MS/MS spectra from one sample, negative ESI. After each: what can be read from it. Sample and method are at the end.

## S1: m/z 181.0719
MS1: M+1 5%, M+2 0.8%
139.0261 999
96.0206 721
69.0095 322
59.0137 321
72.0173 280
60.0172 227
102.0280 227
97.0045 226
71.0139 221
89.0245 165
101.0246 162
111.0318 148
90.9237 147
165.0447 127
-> Ion C6H13O6-, likely [M-H]- of C6H14O6; structure open. tR 482 s. Energy setting: 40.

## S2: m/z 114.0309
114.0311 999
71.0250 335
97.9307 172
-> Ion C3H4N3O2-, likely [M-H]- of C3H5N3O2; structure open. A better scan would help confirm this. tR 483 s. Energy setting: 40.
Assigned peaks: 71.0250 C2H3N2O- (HNCO lost); 114.0311 precursor
Candidates for C3H5N3O2 [M-H]-, with the chance of each: 28% 1-Aminohydantoin, NN1CC(=O)NC1=O; 72% not listed

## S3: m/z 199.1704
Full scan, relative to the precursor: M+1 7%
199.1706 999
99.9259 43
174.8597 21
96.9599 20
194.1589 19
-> Best ion formula, uncertain: C12H23O2-. tR 483 s. Energy setting: 40.

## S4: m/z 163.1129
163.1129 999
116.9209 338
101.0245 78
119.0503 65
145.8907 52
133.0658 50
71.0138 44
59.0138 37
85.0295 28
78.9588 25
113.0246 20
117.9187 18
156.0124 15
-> Ion C11H15O-, likely [M-H]- of C11H16O; structure open. The spectrum may be mixed. tR 483 s. Energy setting: 40.

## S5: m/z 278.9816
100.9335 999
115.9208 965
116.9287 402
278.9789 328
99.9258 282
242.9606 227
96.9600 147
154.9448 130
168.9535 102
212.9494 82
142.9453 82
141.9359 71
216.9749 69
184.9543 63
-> Reads as inorganic or metal-containing ion. tR 483 s. Energy setting: 40.

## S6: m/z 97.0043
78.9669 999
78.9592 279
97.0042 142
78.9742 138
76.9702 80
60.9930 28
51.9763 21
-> Reads as inorganic or metal-containing ion. The spectrum may be mixed. tR 484 s. Energy setting: 40.

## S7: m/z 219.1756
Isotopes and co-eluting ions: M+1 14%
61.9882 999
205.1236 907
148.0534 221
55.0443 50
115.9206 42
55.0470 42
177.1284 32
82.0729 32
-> Best ion formula, uncertain: C15H23O-. A better scan would help confirm this. Some main peaks are unassigned, so the spectrum may be mixed. tR 484 s. Energy setting: 40.

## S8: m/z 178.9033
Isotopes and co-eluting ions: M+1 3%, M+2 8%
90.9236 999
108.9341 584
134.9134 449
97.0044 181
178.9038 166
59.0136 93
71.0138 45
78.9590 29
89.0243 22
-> Reads as inorganic or metal-containing ion. tR 485 s. Energy setting: 40.

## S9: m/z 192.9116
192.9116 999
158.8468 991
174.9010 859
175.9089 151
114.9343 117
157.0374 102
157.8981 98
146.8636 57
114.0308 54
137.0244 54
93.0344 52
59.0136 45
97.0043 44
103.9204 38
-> Reads as inorganic or metal-containing ion. tR 485 s. Energy setting: 40.

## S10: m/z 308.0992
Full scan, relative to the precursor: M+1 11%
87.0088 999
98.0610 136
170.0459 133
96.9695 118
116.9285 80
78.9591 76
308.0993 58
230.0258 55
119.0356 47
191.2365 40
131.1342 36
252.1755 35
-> Likely N-acetylneuraminate, CC(=O)NC1C(O)CC(O)(C(=O)O)OC1C(O)C(O)CO (C11H19NO9, [M-H]-). Likely class: Organooxygen compounds. tR 485 s. Energy setting: 40.
Assigned peaks: 87.0088 C3H3O3-; 98.0610 C5H8NO-; 119.0356 C4H7O4-; 170.0459 C7H8NO4-; 308.0993 precursor
Candidates for C11H19NO9 [M-H]-, with the chance of each: 78% N-acetylneuraminate, CC(=O)NC1C(O)CC(O)(C(=O)O)OC1C(O)C(O)CO; 8% Aceneuramic acid, CC(=O)NC(C(O)CC(=O)C(=O)O)C(O)C(O)C(O)CO; 14% not listed

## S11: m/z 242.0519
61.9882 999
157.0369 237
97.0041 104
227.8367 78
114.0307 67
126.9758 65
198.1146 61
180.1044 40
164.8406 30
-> Losses from the precursor: C6H12O6 to 61.9882. Formula candidates: C6H12NO9- (31% of fragment height). The spectrum may be mixed. tR 485 s. Energy setting: 40.

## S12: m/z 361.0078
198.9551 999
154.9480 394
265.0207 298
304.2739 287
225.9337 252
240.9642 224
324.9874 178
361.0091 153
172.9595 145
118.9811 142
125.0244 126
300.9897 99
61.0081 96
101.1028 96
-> Reads as inorganic or metal-containing ion. tR 485 s. Energy setting: 40.

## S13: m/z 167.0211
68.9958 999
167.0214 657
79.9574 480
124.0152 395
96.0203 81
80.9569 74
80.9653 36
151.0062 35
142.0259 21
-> Ion formula C5H3N4O3-; adduct and structure open. The spectrum may be mixed. tR 486 s. Energy setting: 40.

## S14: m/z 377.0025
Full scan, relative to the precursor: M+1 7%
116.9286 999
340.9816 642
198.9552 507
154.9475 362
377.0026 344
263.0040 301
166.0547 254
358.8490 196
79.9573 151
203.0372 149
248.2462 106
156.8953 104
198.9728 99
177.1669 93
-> Reads as inorganic or metal-containing ion. tR 487 s. Energy setting: 40.

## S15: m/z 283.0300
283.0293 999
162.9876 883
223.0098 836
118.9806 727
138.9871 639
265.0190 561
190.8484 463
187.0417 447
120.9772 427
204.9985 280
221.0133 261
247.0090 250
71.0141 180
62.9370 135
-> Losses from the precursor: H2O to 265.0190, C2H4O2 to 223.0098, C6H10O5 to 120.9772. The spectrum may be mixed. tR 487 s. Energy setting: 40.

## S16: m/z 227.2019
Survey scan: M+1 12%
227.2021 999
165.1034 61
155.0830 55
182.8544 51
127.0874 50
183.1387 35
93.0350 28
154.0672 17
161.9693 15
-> Ion C14H27O2-, likely [M-H]- of C14H28O2; structure open. tR 487 s. Energy setting: 40.

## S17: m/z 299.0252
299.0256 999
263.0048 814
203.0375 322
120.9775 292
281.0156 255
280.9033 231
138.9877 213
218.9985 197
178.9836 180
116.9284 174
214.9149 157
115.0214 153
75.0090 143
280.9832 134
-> Losses from the precursor: H2O to 281.0156, 2 H2O to 263.0048. tR 488 s. Energy setting: 40.

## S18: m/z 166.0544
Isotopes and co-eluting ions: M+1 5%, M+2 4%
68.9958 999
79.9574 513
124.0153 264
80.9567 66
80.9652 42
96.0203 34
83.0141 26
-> Best ion formula, uncertain: C5H12NO3S-. A better scan would help confirm this. Some main peaks are unassigned, so the spectrum may be mixed. tR 488 s. Energy setting: 40.

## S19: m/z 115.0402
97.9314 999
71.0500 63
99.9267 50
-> Ion C5H7O3-, likely [M-H]- of C5H8O3; structure open. The spectrum may be mixed. tR 489 s. Energy setting: 40.

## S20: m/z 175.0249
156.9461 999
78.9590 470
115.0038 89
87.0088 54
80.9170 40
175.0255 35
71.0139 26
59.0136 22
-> Ion formula C6H7O6-; adduct and structure open. Some main peaks are unassigned, so the spectrum may be mixed. The spectrum may be mixed. tR 489 s. Energy setting: 40.

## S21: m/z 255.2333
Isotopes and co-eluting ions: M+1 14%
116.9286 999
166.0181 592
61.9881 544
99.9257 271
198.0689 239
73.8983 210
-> Best ion formula, uncertain: C16H31O2-. Some main peaks are unassigned, so the spectrum may be mixed. tR 489 s. Energy setting: 40.

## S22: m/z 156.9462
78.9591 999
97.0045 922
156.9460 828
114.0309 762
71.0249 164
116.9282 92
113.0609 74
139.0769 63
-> Ion formula CH3O5P2-; adduct and structure open. Another ion of the same compound would help confirm this. The spectrum may be mixed. tR 490 s. Energy setting: 40.

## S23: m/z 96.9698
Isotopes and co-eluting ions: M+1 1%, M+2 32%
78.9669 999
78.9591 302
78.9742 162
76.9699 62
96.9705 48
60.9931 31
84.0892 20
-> Reads as inorganic or metal-containing ion. tR 490 s. Energy setting: 40.

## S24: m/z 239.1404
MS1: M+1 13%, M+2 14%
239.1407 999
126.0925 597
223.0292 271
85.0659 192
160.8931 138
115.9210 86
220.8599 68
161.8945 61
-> Best ion formula, uncertain: C12H19N2O3-. tR 490 s. Energy setting: 40.
Assigned peaks: 85.0659 C5H9O-; 126.0925 C7H12NO-; 239.1407 precursor

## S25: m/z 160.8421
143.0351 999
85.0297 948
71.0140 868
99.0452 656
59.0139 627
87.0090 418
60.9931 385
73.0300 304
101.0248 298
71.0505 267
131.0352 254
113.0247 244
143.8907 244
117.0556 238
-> Not annotated. The spectrum may be mixed. tR 490 s. Energy setting: 40.

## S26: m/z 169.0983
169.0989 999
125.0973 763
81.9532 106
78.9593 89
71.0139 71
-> Ion formula C8H13N2O2-; adduct and structure open. tR 491 s. Energy setting: 40.

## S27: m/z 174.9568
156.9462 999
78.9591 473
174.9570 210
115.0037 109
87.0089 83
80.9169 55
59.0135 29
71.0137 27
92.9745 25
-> Likely Medronic acid, O=P(O)(O)CP(=O)(O)O (CH6O6P2, [M-H]-). Likely class: Organic phosphonic acids and derivatives. tR 492 s. Energy setting: 40.
Assigned peaks: 78.9591 O3P- metaphosphate; 156.9462 CH3O5P2- (H2O lost); 174.9570 precursor
Candidates for CH6O6P2 [M-H]-, with the chance of each: 78% Medronic acid, O=P(O)(O)CP(=O)(O)O; 5% [hydroxy(hydroxymethyl)phosphoryl]phosphonic acid, O=P(O)(O)P(=O)(O)CO; 17% not listed

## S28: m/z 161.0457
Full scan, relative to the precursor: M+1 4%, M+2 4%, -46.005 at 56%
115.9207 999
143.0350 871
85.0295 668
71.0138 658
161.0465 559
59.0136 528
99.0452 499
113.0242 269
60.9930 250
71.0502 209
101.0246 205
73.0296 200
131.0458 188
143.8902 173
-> Ion formula C6H9O5-; adduct and structure open. tR 492 s. Energy setting: 40.
Assigned peaks: 59.0136 C2H3O2-; 60.9930 CHO3-; 71.0138 C3H3O2- (C3H6O3 lost); 71.0502 C4H7O- (C2H2O4 lost); 73.0296 C3H5O2- (C3H4O3 lost); 85.0295 C4H5O2- (C2H4O3 lost); 99.0452 C5H7O2- (CH2O3 lost); 101.0246 C4H5O3- (C2H4O2 lost); 113.0242 C5H5O3- (CH4O2 lost); 143.0350 C6H7O4- (H2O lost); 161.0465 precursor

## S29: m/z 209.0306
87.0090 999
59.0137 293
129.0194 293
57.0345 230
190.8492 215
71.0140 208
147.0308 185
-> Tentatively Mucic acid, O=C(O)C(O)C(O)C(O)C(O)C(=O)O or a related isomer (C6H10O8, [M-H]-). tR 492 s. Energy setting: 40.
Assigned peaks: 57.0345 C3H5O-; 59.0137 C2H3O2-; 71.0140 C3H3O2-; 87.0090 C3H3O3-; 129.0194 C5H5O4- (CH4O4 lost); 147.0308 C5H7O5- (CH2O3 lost)
Candidates for C6H10O8 [M-H]-, with the chance of each: 29% Mucic acid, O=C(O)C(O)C(O)C(O)C(O)C(=O)O; 5% 2-hydroxy-2-(1,2,3-trihydroxypropyl)propanedioic acid, O=C(O)C(O)(C(=O)O)C(O)C(O)CO; 66% not listed

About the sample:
Acquired on: Thermo Q Exactive HF-X Orbitrap
Run type: pooled QC
Method: negative ion data-dependent MS/MS
Sample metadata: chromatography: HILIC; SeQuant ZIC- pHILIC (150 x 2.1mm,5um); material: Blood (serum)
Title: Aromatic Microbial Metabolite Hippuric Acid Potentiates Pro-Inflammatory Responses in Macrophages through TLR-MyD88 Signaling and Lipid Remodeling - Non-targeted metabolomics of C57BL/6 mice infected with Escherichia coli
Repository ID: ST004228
